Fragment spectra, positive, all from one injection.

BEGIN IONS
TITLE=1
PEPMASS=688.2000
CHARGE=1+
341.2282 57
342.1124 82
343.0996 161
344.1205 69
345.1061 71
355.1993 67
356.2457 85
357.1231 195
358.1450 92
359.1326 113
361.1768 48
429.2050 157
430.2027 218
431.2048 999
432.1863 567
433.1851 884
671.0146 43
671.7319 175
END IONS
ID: Ranked ion formulas (unconfirmed): C34H35NNaO13+ 0.10. RT 3666 s.

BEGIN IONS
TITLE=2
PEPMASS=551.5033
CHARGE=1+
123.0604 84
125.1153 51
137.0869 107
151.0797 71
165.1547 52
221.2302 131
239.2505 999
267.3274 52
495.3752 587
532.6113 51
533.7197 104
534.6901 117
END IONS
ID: Ion formula C35H67O4+; adduct and structure open. This scan alone may not settle the call. Some main peaks are unassigned, so the spectrum may be mixed. RT 3656 s.

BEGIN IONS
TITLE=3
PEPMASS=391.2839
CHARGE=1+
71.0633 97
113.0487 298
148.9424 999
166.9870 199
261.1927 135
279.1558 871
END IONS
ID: Tentative composition C24H39O4+. This scan alone may not settle the call. Some main peaks are unassigned, so the spectrum may be mixed. RT 3679 s.

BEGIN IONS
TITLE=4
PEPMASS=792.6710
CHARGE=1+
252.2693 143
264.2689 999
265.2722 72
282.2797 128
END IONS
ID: A weak lead: HexCer 42:2;O2, C48H91NO8, [M+H-H2O]+. RT 3672 s.
Fragment ions: 282.2797 = C18H36NO+; 264.2689 = C18H34N+; 252.2693 = C17H34N+

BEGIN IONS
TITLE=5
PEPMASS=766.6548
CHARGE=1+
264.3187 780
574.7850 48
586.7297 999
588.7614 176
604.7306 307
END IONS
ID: Ion formula C46H88NO7+; adduct and structure open. This scan alone may not settle the call. Some main peaks are unassigned, so the spectrum may be mixed. RT 3674 s.

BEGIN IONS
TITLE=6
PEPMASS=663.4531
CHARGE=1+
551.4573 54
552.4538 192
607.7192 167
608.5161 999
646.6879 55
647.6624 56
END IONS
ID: Ion formula C42H64O4P+; adduct and structure open. This scan alone may not settle the call. Some main peaks are unassigned, so the spectrum may be mixed. RT 3647 s.

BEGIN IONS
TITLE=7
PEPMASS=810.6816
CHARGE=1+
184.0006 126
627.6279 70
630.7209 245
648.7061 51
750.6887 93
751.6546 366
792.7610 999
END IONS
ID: Tentative composition C48H92NO8+. Some main peaks are unassigned, so the spectrum may be mixed. RT 3669 s.

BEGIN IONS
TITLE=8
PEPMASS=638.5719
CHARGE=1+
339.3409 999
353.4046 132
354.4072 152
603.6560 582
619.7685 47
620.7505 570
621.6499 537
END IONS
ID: Tentative composition C39H76NO5+. This scan alone may not settle the call. Some main peaks are unassigned, so the spectrum may be mixed. RT 3685 s.

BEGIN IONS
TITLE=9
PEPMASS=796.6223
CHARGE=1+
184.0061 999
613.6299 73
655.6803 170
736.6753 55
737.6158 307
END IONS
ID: Tentative composition C46H87NO7P+. This scan alone may not settle the call. RT 3659 s.

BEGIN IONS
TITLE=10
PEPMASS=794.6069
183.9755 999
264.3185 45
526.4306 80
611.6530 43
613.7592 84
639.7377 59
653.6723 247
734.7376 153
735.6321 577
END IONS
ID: Tentative composition C46H85NO7P+. RT 3657 s.

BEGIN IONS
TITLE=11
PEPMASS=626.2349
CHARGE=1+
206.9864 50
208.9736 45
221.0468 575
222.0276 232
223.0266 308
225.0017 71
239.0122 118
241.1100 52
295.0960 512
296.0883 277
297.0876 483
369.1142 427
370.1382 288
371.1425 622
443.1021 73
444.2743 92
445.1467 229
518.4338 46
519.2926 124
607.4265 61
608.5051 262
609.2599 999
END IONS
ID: Reads as siloxane background ion. This scan alone may not settle the call. RT 3695 s.

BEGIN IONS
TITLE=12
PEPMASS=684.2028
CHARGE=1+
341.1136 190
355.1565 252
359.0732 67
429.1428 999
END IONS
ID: Reads as siloxane background ion. This scan alone may not settle the call. RT 3662 s.

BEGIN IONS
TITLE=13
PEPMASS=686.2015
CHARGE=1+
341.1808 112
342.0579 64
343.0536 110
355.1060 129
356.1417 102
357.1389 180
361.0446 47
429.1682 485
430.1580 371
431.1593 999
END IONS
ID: Reads as siloxane background ion. This scan alone may not settle the call. RT 3665 s.

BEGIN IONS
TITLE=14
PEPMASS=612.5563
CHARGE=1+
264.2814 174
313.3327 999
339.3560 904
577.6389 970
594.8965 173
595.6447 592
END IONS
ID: Tentative composition C37H74NO5+. This scan alone may not settle the call. Some main peaks are unassigned, so the spectrum may be mixed. RT 3667 s.

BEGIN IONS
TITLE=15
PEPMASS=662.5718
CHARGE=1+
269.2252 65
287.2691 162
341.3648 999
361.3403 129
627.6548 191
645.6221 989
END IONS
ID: Ion formula C41H76NO5+; adduct and structure open. This scan alone may not settle the call. Some main peaks are unassigned, so the spectrum may be mixed. RT 3693 s.

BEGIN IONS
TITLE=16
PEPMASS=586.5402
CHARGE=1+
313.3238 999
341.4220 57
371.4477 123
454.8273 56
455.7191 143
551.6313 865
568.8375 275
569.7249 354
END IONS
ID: Tentative composition C35H72NO5+. This scan alone may not settle the call. Some main peaks are unassigned, so the spectrum may be mixed. RT 3653 s.

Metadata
Sample origin: Homo sapiens
MS platform: LTQ Orbitrap Velos
Sample metadata: material: primary lung fibroblasts; time: 0 h; treatment: icMERS-CoV infection; method: lipidomics LC-MS/MS, positive mode, HSS T3, LTQ Orbitrap Velos
Data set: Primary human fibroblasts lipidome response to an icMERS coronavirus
